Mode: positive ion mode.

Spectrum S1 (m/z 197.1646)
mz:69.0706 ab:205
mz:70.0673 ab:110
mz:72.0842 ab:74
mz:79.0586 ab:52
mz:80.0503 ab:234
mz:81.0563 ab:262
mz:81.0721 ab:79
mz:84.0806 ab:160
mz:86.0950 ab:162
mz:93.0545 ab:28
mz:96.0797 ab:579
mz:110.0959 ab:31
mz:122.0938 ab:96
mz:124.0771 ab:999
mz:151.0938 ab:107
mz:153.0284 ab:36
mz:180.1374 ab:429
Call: Best ion formula, uncertain: C11H21N2O+. This spectrum alone may not be enough to confirm it. Retention time: 3.4 min.
Peak formulas, by exact mass: 180.1374 = C11H18NO+ (loss of NH3); 96.0797 = C6H10N+ (loss of C5H11NO); 84.0806 = C5H10N+ (loss of C6H11NO); 80.0503 = C5H6N+ (loss of C6H15NO); 69.0706 = C5H9+ (loss of C6H12N2O)

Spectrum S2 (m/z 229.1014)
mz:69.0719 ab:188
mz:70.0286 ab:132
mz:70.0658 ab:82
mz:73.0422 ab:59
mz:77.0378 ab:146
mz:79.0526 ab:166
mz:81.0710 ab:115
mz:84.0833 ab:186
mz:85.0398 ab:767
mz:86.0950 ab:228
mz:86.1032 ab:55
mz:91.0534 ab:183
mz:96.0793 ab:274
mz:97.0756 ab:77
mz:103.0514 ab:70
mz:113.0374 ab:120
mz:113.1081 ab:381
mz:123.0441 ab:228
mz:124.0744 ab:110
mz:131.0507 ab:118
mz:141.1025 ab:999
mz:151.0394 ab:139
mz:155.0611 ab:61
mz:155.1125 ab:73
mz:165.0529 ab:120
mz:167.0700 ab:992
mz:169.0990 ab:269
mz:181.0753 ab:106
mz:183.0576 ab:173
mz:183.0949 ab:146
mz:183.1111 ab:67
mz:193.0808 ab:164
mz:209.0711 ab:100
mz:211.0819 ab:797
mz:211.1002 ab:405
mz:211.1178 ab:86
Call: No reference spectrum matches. Formula: undetermined. Precursor loses 2 H2O to 193.0808. Fragments with one fitting formula: 113.1081 C6H13N2+, 97.0756 C5H9N2+, 85.0398 C3H5N2O+, 81.0710 C6H9+, 70.0658 C4H8N+, 70.0286 C3H4NO+. Retention time: 3.4 min.

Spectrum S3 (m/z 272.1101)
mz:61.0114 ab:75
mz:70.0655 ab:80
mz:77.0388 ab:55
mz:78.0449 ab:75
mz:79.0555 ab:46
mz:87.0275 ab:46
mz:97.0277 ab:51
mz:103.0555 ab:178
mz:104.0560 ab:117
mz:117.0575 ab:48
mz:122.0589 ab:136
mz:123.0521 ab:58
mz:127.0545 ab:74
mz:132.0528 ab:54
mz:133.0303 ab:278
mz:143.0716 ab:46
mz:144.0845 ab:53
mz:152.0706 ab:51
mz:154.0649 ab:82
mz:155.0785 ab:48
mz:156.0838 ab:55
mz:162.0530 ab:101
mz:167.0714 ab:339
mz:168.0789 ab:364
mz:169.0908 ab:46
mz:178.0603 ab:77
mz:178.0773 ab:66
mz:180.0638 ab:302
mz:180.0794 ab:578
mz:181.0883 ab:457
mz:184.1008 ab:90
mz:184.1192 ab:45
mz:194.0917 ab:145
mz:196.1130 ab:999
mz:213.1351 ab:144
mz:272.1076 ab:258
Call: Likely formula C16H17NOS ([M+H]+, ion C16H18NOS+). Retention time: 3.4 min.
Peak formulas, by exact mass: 272.1076 = C16H18NOS+ precursor; 196.1130 = C14H14N+ (loss of C2H4OS); 181.0883 = C13H11N+•; 180.0794 = C13H10N+ (loss of C3H8OS); 156.0838 = C8H14NS+ (loss of C8H4O); 154.0649 = C11H8N+ (loss of C5H10OS); 127.0545 = C10H7+ (loss of C6H11NOS); 122.0589 = C7H8NO+ (loss of C9H10S); 103.0555 = C8H7+ (loss of C8H11NOS); 87.0275 = C4H7S+ (loss of C12H11NO); 77.0388 = C6H5+ (loss of C10H13NOS); 70.0655 = C4H8N+; 61.0114 = C2H5S+
Chance of each structure for C16H17NOS [M+H]+: S-[4-(8-methylquinolin-7-yl)but-3-enyl] ethanethioate, CC(=O)SCCC=Cc1ccc2cccnc2c1C 9%; S-[4-(4-aminonaphthalen-1-yl)but-3-enyl] ethanethioate, CC(=O)SCCC=Cc1ccc(N)c2ccccc12 6%; S-[4-(5-aminonaphthalen-1-yl)but-3-enyl] ethanethioate, CC(=O)SCCC=Cc1cccc2c(N)cccc12 4%; none of these 81%

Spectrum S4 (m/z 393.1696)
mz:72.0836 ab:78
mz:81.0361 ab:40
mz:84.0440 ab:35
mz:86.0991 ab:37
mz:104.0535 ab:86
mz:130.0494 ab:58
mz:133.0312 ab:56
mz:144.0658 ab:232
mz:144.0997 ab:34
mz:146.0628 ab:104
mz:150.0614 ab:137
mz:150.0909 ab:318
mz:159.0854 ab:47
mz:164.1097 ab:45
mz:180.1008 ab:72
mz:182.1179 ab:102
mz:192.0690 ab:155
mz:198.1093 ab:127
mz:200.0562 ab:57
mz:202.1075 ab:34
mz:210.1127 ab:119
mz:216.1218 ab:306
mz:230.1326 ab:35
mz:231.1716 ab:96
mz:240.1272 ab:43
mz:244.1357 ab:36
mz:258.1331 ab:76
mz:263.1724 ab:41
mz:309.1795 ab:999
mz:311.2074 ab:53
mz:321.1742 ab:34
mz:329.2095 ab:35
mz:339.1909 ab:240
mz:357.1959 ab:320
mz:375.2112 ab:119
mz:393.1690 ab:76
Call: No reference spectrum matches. Formula: undetermined. Fragments with one fitting formula: 144.0658 C6H10NO3+, 130.0494 C5H8NO3+. Retention time: 3.4 min.

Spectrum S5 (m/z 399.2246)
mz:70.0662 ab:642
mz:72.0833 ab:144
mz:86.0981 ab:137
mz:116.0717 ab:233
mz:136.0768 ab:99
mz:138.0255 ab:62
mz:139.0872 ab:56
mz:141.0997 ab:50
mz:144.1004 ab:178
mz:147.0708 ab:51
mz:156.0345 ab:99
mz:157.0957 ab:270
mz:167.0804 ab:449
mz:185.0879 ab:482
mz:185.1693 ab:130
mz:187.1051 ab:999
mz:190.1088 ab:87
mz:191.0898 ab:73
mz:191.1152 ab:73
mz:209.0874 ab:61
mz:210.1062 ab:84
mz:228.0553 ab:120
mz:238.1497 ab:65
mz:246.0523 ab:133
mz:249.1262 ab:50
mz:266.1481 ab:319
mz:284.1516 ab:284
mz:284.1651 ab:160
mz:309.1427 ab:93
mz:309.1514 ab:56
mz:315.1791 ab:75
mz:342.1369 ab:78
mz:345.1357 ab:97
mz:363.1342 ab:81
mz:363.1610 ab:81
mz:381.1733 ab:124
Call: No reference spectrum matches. Formula: undetermined. Fragments with one fitting formula: 139.0872 C7H11N2O+, 136.0768 C8H10NO+, 116.0717 C5H10NO2+, 70.0662 C4H8N+. Often a marker: 70.0662 (proline immonium); isomers are possible. Retention time: 3.4 min.

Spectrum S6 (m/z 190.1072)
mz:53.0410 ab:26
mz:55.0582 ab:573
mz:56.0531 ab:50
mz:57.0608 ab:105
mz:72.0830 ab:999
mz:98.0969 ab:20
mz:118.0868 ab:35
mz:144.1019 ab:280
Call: Best ion formula, uncertain: C8H16NO4+. This spectrum alone may not be enough to confirm it. Much of the strong signal is not assigned to this ion. Retention time: 3.4 min.

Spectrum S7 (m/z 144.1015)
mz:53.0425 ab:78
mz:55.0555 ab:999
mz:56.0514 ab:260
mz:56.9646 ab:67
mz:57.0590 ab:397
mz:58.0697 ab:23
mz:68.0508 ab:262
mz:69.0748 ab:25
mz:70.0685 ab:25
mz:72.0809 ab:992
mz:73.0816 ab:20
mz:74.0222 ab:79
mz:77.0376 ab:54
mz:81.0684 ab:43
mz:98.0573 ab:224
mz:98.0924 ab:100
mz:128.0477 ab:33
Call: Ion formula C7H14NO2+; adduct and structure open. Retention time: 3.4 min.

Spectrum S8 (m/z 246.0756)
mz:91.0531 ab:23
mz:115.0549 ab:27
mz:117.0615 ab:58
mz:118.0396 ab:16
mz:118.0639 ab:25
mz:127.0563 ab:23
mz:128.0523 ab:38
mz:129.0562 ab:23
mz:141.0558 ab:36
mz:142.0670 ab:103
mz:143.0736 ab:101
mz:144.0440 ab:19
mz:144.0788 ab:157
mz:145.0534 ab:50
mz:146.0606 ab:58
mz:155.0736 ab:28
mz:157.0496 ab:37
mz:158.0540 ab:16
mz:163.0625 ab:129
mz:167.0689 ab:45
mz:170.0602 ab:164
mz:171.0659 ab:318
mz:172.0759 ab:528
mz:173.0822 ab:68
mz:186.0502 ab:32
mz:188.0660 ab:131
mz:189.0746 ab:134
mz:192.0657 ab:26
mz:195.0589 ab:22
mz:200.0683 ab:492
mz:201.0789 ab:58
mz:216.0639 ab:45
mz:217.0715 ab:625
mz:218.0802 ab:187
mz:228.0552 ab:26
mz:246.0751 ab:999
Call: Likely formula C13H11NO4 ([M+H]+, ion C13H12NO4+). Retention time: 3.4 min.

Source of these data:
Source given for the study: vinegar
MS platform: Agilent 5977B,  TripleTOF5600
Material: commercial vinegar
Dataset: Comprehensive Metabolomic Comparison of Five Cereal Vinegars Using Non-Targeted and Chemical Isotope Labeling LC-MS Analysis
